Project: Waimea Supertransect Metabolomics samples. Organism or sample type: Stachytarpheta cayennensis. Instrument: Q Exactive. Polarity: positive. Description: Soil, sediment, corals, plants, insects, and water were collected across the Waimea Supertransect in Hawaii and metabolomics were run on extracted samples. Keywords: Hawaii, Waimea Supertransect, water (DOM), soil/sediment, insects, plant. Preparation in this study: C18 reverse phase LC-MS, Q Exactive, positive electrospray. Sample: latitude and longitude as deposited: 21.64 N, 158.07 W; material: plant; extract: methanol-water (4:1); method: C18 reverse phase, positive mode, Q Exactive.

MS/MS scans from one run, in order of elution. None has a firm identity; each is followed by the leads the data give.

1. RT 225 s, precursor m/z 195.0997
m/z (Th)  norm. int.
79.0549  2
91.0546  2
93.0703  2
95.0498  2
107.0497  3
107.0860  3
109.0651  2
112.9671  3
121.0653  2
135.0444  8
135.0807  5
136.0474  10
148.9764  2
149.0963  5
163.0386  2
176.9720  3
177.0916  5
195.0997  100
Tentative composition C9H16NaO3+. This spectrum alone may not be enough to confirm it.

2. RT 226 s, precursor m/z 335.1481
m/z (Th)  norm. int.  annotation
81.0706  11  C6H9+
83.0496  9  C5H7O+
93.0708  11  C7H9+
95.0499  12  C6H7O+
105.0705  10  C8H9+
109.0654  21  C7H9O+
113.0606  12  C6H9O2+
125.0239  17  C6H5O3+
129.0704  11  C10H9+
133.0653  10  C9H9O+
171.0809  10  C12H11O+
173.0969  13  C12H13O+
183.0814  11  C13H11O+
201.0913  10  C13H13O2+
271.1321  10
299.1278  9  C18H19O4+ (2 H2O lost)
317.1364  26
335.1481  100  C18H23O6+ (precursor)
The ion is C18H23O6+. A better scan would help confirm this.

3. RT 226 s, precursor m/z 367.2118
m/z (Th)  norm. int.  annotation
81.0705  4  C6H9+
115.0395  8  C5H7O3+
121.0650  4  C8H9O+
123.0422  5  C5H8NaO2+
125.0236  4  C6H5O3+
167.0684  6  C7H12NaO3+
195.1000  6  C9H16NaO3+
207.0995  5  C10H16NaO3+
251.1254  100  C12H20NaO4+
291.1577  9  C15H24NaO4+ (C3H8O2 lost)
293.1356  10  C14H22NaO5+ (C4H10O lost)
309.1670  23  C15H26NaO5+ (C3H6O lost)
349.2011  6  C18H30NaO5+ (H2O lost)
367.2103  86  C18H32NaO6+ (precursor)
C18H32NaO6+; most likely C18H32O6 as [M+Na]+. No structure assigned.

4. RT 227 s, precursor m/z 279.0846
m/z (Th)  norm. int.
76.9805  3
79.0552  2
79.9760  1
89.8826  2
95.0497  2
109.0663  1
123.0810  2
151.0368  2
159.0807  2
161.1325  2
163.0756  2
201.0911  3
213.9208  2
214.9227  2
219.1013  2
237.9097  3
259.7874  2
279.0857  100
Tentative composition C12H16NaO6+. A better scan would help confirm this.

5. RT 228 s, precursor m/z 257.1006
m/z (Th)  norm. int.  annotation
95.0498  4  C6H7O+
101.0604  18  C5H9O2+
123.0079  14
123.0444  15  C7H7O2+
129.0548  23  C6H9O3+
137.0595  7  C8H9O2+
147.0446  10  C9H7O2+
151.0391  19  C8H7O3+
165.0547  100  C9H9O3+ (C3H8O3 lost)
179.0710  4  C10H11O3+ (C2H6O3 lost)
193.0496  84  C10H9O4+ (C2H8O2 lost)
197.0815  8  C10H13O4+ (C2H4O2 lost)
207.0654  7  C11H11O4+ (CH6O2 lost)
225.0761  33  C11H13O5+ (CH4O lost)
257.1031  13  C12H17O6+ (precursor)
C12H17O6+; most likely C12H16O6 as [M+H]+. No structure assigned.

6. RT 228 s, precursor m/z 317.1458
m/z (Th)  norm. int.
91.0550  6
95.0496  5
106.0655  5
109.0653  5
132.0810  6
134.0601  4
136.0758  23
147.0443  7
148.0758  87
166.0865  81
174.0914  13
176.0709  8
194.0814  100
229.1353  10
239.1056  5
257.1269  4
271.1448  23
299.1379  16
Ranked ion formulas (unconfirmed): C12H21N4O6+, score 0.59. The first would be C12H20N4O6 as [M+H]+. Assuming C12H21N4O6+: fragment formulas: 194.0814 C10H12NO3+, 176.0709 C10H10NO2+, 174.0914 C11H12NO+, 166.0865 C9H12NO2+, 148.0758 C9H10NO+, 147.0443 C9H7O2+, 136.0758 C8H10NO+, 134.0601 C8H8NO+, 132.0810 C9H10N+, 109.0653 C7H9O+, 106.0655 C7H8N+, 95.0496 C6H7O+, 91.0550 C7H7+. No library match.

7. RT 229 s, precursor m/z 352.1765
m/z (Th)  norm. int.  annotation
79.0549  46  C6H7+
81.0341  43  C5H5O+
81.0706  51  C6H9+
91.0549  47  C7H7+
95.0497  46  C6H7O+
97.0654  29  C6H9O+
105.0703  31  C8H9+
109.0652  100  C7H9O+
117.0702  32  C9H9+
128.0621  29  C10H8+•
129.0702  51  C10H9+
133.0647  24  C9H9O+
141.0699  36  C11H9+
143.0859  29  C11H11+
145.0649  35  C10H9O+
153.0699  29  C12H9+
155.0855  29  C12H11+
183.0810  25  C13H11O+
C18H26NO6+; most likely C18H22O6 as [M+NH4]+. No structure assigned.

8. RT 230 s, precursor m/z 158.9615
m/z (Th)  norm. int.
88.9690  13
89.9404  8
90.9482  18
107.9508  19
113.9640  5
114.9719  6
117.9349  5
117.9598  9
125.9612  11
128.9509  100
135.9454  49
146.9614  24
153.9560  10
Likely inorganic or metal-containing ion.

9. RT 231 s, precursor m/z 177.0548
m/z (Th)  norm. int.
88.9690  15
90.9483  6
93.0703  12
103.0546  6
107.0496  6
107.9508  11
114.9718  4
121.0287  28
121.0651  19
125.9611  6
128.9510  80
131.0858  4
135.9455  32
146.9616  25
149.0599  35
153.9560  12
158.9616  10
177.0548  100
Tentative composition C10H9O3+.

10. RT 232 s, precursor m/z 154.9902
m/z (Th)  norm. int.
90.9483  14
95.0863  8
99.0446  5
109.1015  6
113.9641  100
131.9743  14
Probably not a sample metabolite as such: iron adduct ion, FeC4H7N2O+.

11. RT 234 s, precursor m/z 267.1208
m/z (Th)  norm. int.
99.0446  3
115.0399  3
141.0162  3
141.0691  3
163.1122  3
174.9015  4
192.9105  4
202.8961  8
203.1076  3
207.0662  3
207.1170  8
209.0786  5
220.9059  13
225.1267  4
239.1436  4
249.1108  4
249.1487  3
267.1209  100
Tentative composition C12H20NaO5+. This spectrum alone may not be enough to confirm it.

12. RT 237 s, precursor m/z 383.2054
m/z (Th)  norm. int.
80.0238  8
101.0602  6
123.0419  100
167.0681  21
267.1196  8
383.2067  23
Fragments with one fitting formula: 101.0602 C5H9O2+, 80.0238 C3H2N3+. No confident formula. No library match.

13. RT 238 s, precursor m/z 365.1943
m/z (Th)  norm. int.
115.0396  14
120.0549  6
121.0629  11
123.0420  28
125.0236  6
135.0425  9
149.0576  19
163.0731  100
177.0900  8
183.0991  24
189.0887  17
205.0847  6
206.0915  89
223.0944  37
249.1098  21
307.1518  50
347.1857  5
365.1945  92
Fragments with one fitting formula: 115.0396 C5H7O3+. Ranked ion formulas (unconfirmed): C18H30NaO6+, score 0.23. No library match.

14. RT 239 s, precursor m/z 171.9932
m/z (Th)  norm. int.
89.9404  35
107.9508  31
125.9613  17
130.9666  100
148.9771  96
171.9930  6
Likely inorganic or metal-containing ion.

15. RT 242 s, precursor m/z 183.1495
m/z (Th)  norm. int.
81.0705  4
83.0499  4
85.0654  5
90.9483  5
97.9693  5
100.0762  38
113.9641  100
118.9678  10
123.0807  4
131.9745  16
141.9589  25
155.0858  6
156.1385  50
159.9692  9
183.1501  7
C10H19N2O+; most likely C10H18N2O as [M+H]+. No structure assigned. Some main peaks are unassigned, so the spectrum may be mixed.

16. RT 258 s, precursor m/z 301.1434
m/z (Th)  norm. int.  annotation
81.0706  32  C6H9+
91.0548  32  C7H7+
109.0654  23  C7H9O+
117.0701  26  C9H9+
129.0701  30  C10H9+
131.0856  25  C10H11+
141.0699  36  C11H9+
143.0855  27  C11H11+
147.0439  23  C9H7O2+
155.0857  23  C12H11+
167.0857  34  C13H11+
185.0964  27  C13H13O+
187.0754  25  C12H11O2+
195.1172  25  C15H15+
241.1227  30  C16H17O2+ (C2H4O2 lost)
255.1387  30  C17H19O2+ (CH2O2 lost)
283.1321  40
301.1429  100  C18H21O4+ (precursor)
The ion is C18H21O4+.

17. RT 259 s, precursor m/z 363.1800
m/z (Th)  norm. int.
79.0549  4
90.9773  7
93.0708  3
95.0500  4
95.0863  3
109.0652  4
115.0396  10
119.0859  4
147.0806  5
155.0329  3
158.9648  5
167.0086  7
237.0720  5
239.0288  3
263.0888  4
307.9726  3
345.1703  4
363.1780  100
Mass differences fit H2O to 345.1703. Fragments with one fitting formula: 119.0859 C9H11+, 115.0396 C5H7O3+, 95.0863 C7H11+, 95.0500 C6H7O+, 93.0708 C7H9+, 79.0549 C6H7+. No confident formula. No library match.

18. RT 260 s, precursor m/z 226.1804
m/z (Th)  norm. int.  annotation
81.0706  38  C6H9+
83.0861  26  C6H11+
84.9602  25
93.0705  17  C7H9+
95.0862  26  C7H11+
107.0861  22  C8H11+
114.9566  44
115.9646  28
116.9721  24
117.9800  50
121.1013  17  C9H13+
143.9592  40
143.9969  19
161.9696  63
163.1480  41  C12H19+ (CH5NO2 lost)
180.1747  88  C12H22N+ (CH2O2 lost)
208.1691  24
226.1801  100  C13H24NO2+ (precursor)
Tentative composition C13H24NO2+.
Possible structures for C13H25NO3 [M+H-H2O]+ (probability): 13-amino-13-oxotridecanoic acid, NC(=O)CCCCCCCCCCCC(=O)O (in silico), p=11%; none of these, p=89%

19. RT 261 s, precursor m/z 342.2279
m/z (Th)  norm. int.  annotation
79.0549  23  C6H7+
81.0706  33  C6H9+
91.0549  30  C7H7+
93.0705  32  C7H9+
95.0496  35  C6H7O+
99.0809  31  C6H11O+
105.0703  22  C8H9+
117.0701  24  C9H9+
121.0650  29  C8H9O+
129.0701  25  C10H9+
131.0857  40  C10H11+
133.0650  20  C9H9O+
137.0598  63  C8H9O2+
147.0803  26  C10H11O+
149.0598  100  C9H9O2+
163.0753  23  C10H11O2+
173.0960  20  C12H13O+
175.0754  46  C11H11O2+
C18H32NO5+; most likely C18H28O5 as [M+NH4]+. No structure assigned.

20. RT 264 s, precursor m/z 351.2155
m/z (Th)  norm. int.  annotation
79.0551  8  C6H7+
83.0861  14  C6H11+
91.0548  6  C7H7+
93.0705  7  C7H9+
107.0498  6  C7H7O+
107.0860  8  C8H11+
115.0393  14  C5H7O3+
135.0799  7
135.1171  7  C10H15+
147.0797  6
148.0860  7
165.0190  6
192.1121  6
225.0390  14
293.1735  7  C15H26NaO4+ (C3H6O lost)
319.1881  24  C17H28NaO4+ (CH4O lost)
333.2046  10  C18H30NaO4+ (H2O lost)
351.2148  100  C18H32NaO5+ (precursor)
C18H32NaO5+; most likely C18H32O5 as [M+Na]+. No structure assigned. A better scan would help confirm this.

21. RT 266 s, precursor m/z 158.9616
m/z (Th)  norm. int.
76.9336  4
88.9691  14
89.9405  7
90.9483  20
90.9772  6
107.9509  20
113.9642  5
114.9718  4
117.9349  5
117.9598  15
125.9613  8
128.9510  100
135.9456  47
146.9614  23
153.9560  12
Likely inorganic or metal-containing ion.

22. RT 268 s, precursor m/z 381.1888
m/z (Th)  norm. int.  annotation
87.0447  17  C4H7O2+
99.0447  4  C5H7O2+
115.0394  100  C5H7O3+
123.0421  5
153.0550  4  C8H9O3+
181.0499  14  C9H9O4+
267.1592  5  C15H23O4+
349.1642  9  C19H25O6+ (CH4O lost)
381.1904  31  C20H29O7+ (precursor)
Tentative composition C20H29O7+. This ion alone may not settle the call.

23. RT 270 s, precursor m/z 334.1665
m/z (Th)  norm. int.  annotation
79.0550  39  C6H7+
91.0548  52  C7H7+
95.0497  100  C6H7O+
97.0289  40  C5H5O2+
97.0653  78  C6H9O+
109.0654  47  C7H9O+
117.0703  39  C9H9+
121.0652  39  C8H9O+
125.0602  37  C7H9O2+
129.0701  63  C10H9+
131.0858  37  C10H11+
133.0649  62  C9H9O+
141.0701  52  C11H9+
155.0855  54  C12H11+
159.0804  41  C11H11O+
169.1012  36  C13H13+
173.0961  36  C12H13O+
259.0963  56  C15H15O4+ (C3H9NO lost)
C18H24NO5+; most likely C18H20O5 as [M+NH4]+. No structure assigned.

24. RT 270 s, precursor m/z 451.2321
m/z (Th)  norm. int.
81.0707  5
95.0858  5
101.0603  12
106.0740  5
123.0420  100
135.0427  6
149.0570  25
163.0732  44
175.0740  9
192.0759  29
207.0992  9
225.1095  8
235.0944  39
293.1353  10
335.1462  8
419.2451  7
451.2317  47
Fragments with one fitting formula: 101.0603 C5H9O2+, 95.0858 C7H11+, 81.0707 C6H9+. No confident formula. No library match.

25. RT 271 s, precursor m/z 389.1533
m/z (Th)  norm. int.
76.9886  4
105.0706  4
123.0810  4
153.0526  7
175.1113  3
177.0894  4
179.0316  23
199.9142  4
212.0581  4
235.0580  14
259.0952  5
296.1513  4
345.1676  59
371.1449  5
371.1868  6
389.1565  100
Fragments with one fitting formula: 123.0810 C8H11O+, 105.0706 C8H9+. No confident formula. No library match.
